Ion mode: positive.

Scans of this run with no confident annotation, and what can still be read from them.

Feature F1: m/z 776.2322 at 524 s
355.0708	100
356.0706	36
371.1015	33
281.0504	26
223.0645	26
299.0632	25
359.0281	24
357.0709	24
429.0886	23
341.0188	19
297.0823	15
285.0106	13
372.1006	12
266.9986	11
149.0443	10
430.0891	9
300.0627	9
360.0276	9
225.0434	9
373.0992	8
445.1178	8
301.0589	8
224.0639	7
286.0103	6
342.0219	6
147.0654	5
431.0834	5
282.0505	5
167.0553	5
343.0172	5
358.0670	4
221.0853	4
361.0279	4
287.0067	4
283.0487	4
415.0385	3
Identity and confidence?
Small ions: 149.0443 C5H9O5+, 147.0654 C6H11O4+.

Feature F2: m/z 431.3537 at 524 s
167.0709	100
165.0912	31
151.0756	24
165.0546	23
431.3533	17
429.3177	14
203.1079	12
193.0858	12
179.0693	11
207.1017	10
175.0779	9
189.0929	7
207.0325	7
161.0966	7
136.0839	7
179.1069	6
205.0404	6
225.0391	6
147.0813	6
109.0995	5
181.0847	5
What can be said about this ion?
Best ion formula, uncertain: C28H47O3+.
Ranked candidates for C28H46O3 [M+H]+: CC1=C(C)C2=C(CCC(C)(CCCC(C)CCCC(C)CCCC(C)C)O2)C(=O)C1=O: 0.11; CC(=CCC1=C(O)C(C)=C(C)C(=O)C1=O)CCCC(C)CCCC(C)CCCC(C)C: 0.06; Cc1c(O)cc2c(c1C)OC(C)(CCCC(C)CCCC(C)CCCC(C)C)CC2=O: 0.05; Cc1c(O)cc2c(c1C=O)OC(C)(CCCC(C)CCCC(C)CCCC(C)C)CC2: 0.03; other: 0.75
Annotated peaks: 431.3533 C28H47O3+ precursor; 207.1017 C12H15O3+; 193.0858 C11H13O3+; 179.1069 C11H15O2+; 167.0709 C9H11O3+; 165.0912 C10H13O2+; 165.0546 C9H9O3+; 161.0966 C11H13O+; 151.0756 C9H11O2+; 147.0813 C10H11O+

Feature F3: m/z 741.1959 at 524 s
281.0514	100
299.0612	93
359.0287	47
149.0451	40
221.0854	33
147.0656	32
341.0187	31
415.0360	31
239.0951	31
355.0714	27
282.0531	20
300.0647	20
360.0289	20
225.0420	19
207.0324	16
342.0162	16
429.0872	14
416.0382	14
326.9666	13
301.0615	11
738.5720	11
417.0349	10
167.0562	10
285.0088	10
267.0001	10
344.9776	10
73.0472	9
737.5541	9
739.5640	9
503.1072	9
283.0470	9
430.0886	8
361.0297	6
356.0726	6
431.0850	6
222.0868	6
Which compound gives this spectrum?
Small ions: 167.0562 C6H7N4O2+, 147.0656 C6H11O4+.

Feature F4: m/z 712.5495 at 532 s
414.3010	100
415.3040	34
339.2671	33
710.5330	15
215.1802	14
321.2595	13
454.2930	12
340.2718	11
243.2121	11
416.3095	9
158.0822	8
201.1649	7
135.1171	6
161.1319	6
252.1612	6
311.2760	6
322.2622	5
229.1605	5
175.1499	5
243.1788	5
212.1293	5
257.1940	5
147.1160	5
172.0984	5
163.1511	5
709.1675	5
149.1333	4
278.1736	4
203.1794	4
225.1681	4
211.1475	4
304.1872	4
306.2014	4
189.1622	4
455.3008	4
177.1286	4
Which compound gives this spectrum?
Tentatively CCCCCC=CCC=CCCCCCCCC(=O)OC1CCC2(C)C(CCC3C2CC(O)C2(C)C(C(C)CCC(=O)NCC(=O)O)CCC32)C1 or a related isomer (C44H73NO6, [M+H]+).

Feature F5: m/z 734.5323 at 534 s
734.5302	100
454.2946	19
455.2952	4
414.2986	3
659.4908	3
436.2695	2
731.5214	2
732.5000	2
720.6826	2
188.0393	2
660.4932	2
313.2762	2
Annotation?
C44H73NNaO6+; most likely C44H73NO6 as [M+Na]+. No structure assigned. This scan alone may not settle the call.
Ranked candidates for C44H73NO6 [M+Na]+: CCCCCC=CCC=CCCCCCCCC(=O)OC1CCC2(C)C(CCC3C2CC(O)C2(C)C(C(C)CCC(=O)NCC(=O)O)CCC32)C1: 0.39; CCCCCC=CCC=CCCCCCCCC(=O)OC1CCC2(C)C(C1)CC(O)C1C2CCC2(C)C(C(C)CCC(=O)NCC(=O)O)CCC12 (in silico): 0.05; other: 0.56
Annotated peaks: 734.5302 C44H73NNaO6+ precursor; 454.2946 C28H40NO4+; 436.2695 C24H38NO6+; 414.2986 C24H41NNaO3+

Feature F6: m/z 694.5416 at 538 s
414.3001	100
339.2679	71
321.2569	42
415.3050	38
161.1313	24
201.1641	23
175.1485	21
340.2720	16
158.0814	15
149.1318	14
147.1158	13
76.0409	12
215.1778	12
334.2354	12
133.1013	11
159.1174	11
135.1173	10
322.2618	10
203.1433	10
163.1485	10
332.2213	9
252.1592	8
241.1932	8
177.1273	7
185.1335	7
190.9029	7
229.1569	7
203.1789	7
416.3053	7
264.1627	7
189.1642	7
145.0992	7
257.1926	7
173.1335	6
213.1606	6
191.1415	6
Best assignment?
Tentatively CCCCCC=CCC=CCCCCCCCC(=O)OC1CCC2(C)C(CCC3C2CC(O)C2(C)C(C(C)CCC(=O)NCC(=O)O)CCC32)C1 or a related isomer (C44H73NO6, [M+H-H2O]+).
Ranked candidates for C44H73NO6 [M+H-H2O]+: CCCCCC=CCC=CCCCCCCCC(=O)OC1CCC2(C)C(CCC3C2CC(O)C2(C)C(C(C)CCC(=O)NCC(=O)O)CCC32)C1: 0.55; other: 0.45
Annotated peaks: 414.3001 C26H40NO3+; 339.2679 C24H35O+; 332.2213 C20H30NO3+; 252.1592 C14H22NO3+; 203.1789 C15H23+; 203.1433 C14H19O+; 201.1641 C15H21+; 189.1642 C14H21+; 185.1335 C14H17+; 177.1273 C12H17O+; 175.1485 C13H19+; 173.1335 C13H17+; 163.1485 C12H19+; 159.1174 C12H15+; 158.0814 C7H12NO3+; 149.1318 C11H17+; 135.1173 C10H15+; 133.1013 C10H13+

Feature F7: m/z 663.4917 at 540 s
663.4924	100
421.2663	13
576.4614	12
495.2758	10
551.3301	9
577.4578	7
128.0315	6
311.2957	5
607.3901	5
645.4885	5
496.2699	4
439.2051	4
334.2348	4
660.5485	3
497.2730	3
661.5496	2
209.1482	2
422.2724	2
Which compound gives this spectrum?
C36H68N2NaO7+; most likely C36H68N2O7 as [M+Na]+. No structure assigned.

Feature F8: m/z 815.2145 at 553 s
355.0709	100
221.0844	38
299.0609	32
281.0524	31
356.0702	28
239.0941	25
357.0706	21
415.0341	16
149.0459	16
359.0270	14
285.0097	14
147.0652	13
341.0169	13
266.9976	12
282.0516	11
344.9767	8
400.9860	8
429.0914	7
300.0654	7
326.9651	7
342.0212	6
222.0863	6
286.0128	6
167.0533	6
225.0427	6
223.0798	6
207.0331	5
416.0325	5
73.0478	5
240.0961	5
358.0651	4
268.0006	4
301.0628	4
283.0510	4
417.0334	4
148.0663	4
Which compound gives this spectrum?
Small ions: 149.0459 C6H5N4O+, 147.0652 C6H11O4+.

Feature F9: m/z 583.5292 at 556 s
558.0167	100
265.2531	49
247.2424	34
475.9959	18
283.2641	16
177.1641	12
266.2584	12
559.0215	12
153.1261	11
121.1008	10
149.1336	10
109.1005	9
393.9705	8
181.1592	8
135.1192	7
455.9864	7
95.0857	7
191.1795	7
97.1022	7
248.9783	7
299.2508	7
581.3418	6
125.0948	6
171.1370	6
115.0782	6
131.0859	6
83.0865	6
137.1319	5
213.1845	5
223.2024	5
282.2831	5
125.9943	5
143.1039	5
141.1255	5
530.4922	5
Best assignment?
Ion formula C36H71O5+; adduct and structure open. This scan alone may not settle the call.

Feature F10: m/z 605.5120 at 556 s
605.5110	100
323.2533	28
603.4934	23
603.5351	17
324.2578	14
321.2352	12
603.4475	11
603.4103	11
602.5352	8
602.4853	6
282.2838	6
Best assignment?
Ion formula C36H70NaO5+; adduct and structure open. Another ion of the same compound would help confirm this.

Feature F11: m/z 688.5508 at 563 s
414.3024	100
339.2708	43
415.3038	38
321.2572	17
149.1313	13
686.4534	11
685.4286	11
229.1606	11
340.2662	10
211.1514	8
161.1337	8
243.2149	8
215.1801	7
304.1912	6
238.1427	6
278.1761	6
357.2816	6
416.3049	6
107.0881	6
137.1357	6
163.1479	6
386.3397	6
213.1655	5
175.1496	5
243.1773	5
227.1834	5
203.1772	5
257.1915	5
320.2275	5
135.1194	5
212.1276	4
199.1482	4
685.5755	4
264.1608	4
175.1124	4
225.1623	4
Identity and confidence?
Best ion formula, uncertain: C42H74NO6+. This scan alone may not settle the call.

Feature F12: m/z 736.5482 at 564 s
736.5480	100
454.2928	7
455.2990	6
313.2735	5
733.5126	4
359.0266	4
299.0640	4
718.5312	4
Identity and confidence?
Best ion formula, uncertain: C44H75NNaO6+. This scan alone may not settle the call.

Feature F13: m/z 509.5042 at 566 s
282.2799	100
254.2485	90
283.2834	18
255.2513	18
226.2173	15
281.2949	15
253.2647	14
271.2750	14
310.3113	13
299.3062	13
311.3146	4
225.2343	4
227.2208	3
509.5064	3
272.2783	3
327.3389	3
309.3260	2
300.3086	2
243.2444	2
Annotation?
Tentatively N-[2-(tetradecanoylamino)ethyl]hexadecanamide, CCCCCCCCCCCCCCCC(=O)NCCNC(=O)CCCCCCCCCCCCC or a related isomer (C32H64N2O2, [M+H]+).
Ranked candidates for C32H64N2O2 [M+H]+: N-[2-(tetradecanoylamino)ethyl]hexadecanamide, CCCCCCCCCCCCCCCC(=O)NCCNC(=O)CCCCCCCCCCCCC: 0.50; other: 0.50
Annotated peaks: 509.5064 C32H65N2O2+ precursor; 310.3113 C20H40NO+ loss of C12H25NO; 299.3062 C18H39N2O+; 282.2799 C18H36NO+; 281.2949 C18H37N2+; 271.2750 C16H35N2O+; 254.2485 C16H32NO+; 253.2647 C16H33N2+; 226.2173 C14H28NO+

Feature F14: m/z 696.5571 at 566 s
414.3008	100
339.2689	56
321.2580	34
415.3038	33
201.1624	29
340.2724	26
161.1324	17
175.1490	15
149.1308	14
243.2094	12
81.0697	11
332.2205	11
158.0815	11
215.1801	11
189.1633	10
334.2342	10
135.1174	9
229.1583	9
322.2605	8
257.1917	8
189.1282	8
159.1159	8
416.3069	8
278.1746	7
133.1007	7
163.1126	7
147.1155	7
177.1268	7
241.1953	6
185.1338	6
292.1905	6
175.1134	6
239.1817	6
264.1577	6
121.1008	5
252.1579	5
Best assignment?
Best ion formula, uncertain: C44H74NO5+.
Annotated peaks: 414.3008 C26H40NO3+; 339.2689 C24H35O+; 321.2580 C24H33+; 292.1905 C17H26NO3+; 278.1746 C16H24NO3+; 241.1953 C18H25+; 229.1583 C16H21O+; 215.1801 C16H23+; 189.1633 C14H21+; 189.1282 C13H17O+; 177.1268 C12H17O+; 175.1490 C13H19+; 163.1126 C11H15O+; 161.1324 C12H17+; 158.0815 C7H12NO3+; 135.1174 C10H15+; 133.1007 C10H13+; 121.1008 C9H13+; 81.0697 C6H9+

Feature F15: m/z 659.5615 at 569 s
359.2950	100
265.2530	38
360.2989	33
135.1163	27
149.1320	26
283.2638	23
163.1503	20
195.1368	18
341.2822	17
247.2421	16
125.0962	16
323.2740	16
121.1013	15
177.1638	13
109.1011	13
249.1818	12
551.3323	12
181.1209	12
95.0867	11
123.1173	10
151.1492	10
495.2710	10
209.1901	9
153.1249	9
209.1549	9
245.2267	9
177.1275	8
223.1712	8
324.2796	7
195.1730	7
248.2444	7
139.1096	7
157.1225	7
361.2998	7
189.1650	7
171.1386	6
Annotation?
C42H75O5+; most likely C42H74O5 as [M+H]+. No structure assigned.
Ranked candidates for C42H74O5 [M+H]+: CCCCCCC(O)CCCCCCCCCCC(=O)OC1CCC2(C)C(CCC3C2CCC2(C)C(C(C)CCC(=O)O)CCC32)C1 (in silico): 0.11; CCCCCCC(O)CCCCCCCCCCC(=O)OC1CC2C(CCC3CCCCC32C)C2CCC(C(C)CCC(=O)O)C12C (in silico): 0.08; other: 0.81
Annotated peaks: 359.2950 C24H39O2+; 323.2740 C24H35+; 283.2638 C18H35O2+; 265.2530 C18H33O+; 247.2421 C18H31+; 245.2267 C18H29+; 209.1901 C14H25O+; 177.1638 C13H21+; 177.1275 C12H17O+; 171.1386 C10H19O2+; 157.1225 C9H17O2+; 151.1492 C11H19+; 149.1320 C11H17+; 135.1163 C10H15+; 125.0962 C8H13O+; 123.1173 C9H15+; 121.1013 C9H13+; 109.1011 C8H13+

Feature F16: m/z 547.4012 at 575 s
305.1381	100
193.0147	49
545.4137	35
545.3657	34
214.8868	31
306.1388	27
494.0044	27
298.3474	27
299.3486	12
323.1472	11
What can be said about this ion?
Ion formula C33H55O6+; adduct and structure open. This scan alone may not settle the call.
